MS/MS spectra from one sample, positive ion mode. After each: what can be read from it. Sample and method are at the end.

{"id": "F1", "precursorMz": 216.0882, "mzs": [90.9143, 93.0455, 112.0328, 119.0494, 120.0421, 132.0408, 132.0750, 135.0292, 136.9346, 138.0581, 145.0521, 145.0756, 146.0688, 152.0337, 172.0620, 172.0895, 173.0696, 173.8709, 173.9112, 174.0728, 186.0764], "intensities": [437, 665, 627, 2556, 523, 637, 713, 627, 637, 713, 922, 399, 760, 570, 9999, 770, 8144, 760, 494, 1122, 561], "ann": ["", "C5H5N2+", "", "", "", "", "", "C5H3N4O+ loss of C5H7N", "", "", "", "", "", "", "C8H6N5+ loss of C2H4O", "", "", "", "", "", "C9H8N5+ loss of CH2O"]}
Interpretation: C10H10N5O+; most likely C10H9N5O as [M+H]+. No structure assigned. It comes off at 35 s.
Possible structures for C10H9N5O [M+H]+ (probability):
  COc1ccn(-c2ncnc3nc[nH]c23)c1 (in silico) (0.09)
  1-(1H-imidazo[2,1-f]purin-7-yl)propan-2-one, CC(=O)Cc1cnc2c3[nH]cnc3ncn12 (0.04)
  something else (0.87)

{"id": "F2", "precursorMz": 585.4095, "mzs": [97.0336, 126.0572, 127.0579, 144.0659, 154.0838, 166.0874, 167.0894, 167.1151, 196.0963, 214.1060, 215.1095, 216.1144, 232.1177, 232.1586, 233.1226, 242.2765, 264.2676, 301.1436, 319.2242, 525.1129, 528.9828, 558.0231], "intensities": [947, 5200, 1071, 9999, 885, 5170, 1522, 885, 2763, 5200, 1661, 1180, 7934, 1118, 1910, 901, 901, 2656, 1273, 901, 901, 1149], "ann": ["", "", "", "C6H10NO3+", "", "C9H12NO2+", "", "", "C10H14NO3+", "C10H16NO4+", "", "", "C10H18NO5+", "", "", "", "C18H34N+", "C18H21O4+", "", "", "", ""]}
Interpretation: Tentative composition C31H57N2O8+. Likely class: Organooxygen compounds. It comes off at 443 s.
Possible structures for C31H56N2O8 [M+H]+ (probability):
  N-Butylglucosamine ester derivative A, CCCCCCCCC=CCCCCCC(=O)NC(C(=O)OC1OC(CO)C(O)C(O)C1NC(=O)CCC)C(C)C (0.10)
  CCCCCCC=CCCCCCCCC(=O)NC(C(=O)OC1OC(CO)C(O)C(O)C1NC(=O)CCC)C(C)C (0.06)
  CCCCCCCC=CCCCCCCC(=O)NC(C(=O)OC1OC(CO)C(O)C(O)C1NC(=O)CCC)C(C)C (0.06)
  something else (0.78)

{"id": "F3", "precursorMz": 815.6951, "mzs": [104.1097, 110.0243, 126.0059, 155.0156, 184.0748, 184.1062, 185.0794, 227.0533, 283.0315, 285.9451, 337.0944, 360.9892, 397.2453, 483.3158, 493.2737, 537.4150, 659.5964, 676.6290, 697.5280, 713.6271, 758.5799, 813.7842], "intensities": [647, 671, 767, 898, 9999, 599, 1640, 623, 563, 635, 635, 647, 623, 1018, 767, 551, 695, 982, 563, 551, 623, 599], "ann": ["", "C5H4NO2+", "", "", "", "", "", "", "", "", "", "", "", "", "", "", "", "", "", "", "", ""]}
Interpretation: Probably SM 42:1;O2, C47H95N2O6P, as [M+H]+. It comes off at 494 s.

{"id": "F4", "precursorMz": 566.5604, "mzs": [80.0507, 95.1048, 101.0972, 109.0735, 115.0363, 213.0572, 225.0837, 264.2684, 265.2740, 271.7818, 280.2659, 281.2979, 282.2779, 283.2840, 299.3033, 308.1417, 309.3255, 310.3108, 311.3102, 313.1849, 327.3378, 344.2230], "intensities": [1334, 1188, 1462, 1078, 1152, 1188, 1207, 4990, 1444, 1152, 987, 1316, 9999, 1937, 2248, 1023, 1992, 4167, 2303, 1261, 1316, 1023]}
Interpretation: By mass alone: 101.0972 C6H13O+, 80.0507 C5H6N+. Formula: undetermined. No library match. It comes off at 597 s.

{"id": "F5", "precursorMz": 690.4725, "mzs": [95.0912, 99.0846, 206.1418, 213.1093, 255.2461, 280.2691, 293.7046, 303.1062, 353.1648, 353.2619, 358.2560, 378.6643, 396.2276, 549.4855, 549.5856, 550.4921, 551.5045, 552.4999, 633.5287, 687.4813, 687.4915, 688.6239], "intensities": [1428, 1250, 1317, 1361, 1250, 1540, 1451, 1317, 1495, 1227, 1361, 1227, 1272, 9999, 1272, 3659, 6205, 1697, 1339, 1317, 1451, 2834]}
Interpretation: A weak lead: PS 30:0, C36H70NO10P, [M+H-H2O]+. It comes off at 611 s.

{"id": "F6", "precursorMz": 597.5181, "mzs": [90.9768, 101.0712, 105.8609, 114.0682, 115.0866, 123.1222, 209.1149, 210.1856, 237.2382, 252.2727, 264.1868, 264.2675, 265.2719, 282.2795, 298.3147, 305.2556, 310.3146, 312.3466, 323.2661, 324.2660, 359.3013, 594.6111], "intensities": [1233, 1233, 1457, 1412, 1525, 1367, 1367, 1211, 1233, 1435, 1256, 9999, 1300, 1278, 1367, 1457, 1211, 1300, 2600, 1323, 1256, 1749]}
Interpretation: By mass alone: 115.0866 C5H11N2O+, 101.0712 C4H9N2O+. Formula: undetermined. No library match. It comes off at 685 s.

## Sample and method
Study organism: Homo sapiens
Instrument: maXis
Preparation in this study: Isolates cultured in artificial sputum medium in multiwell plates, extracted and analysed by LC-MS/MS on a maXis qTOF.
Material: culture
Medium: artificial sputum medium
Project: CF Strains ASM Media
MassIVE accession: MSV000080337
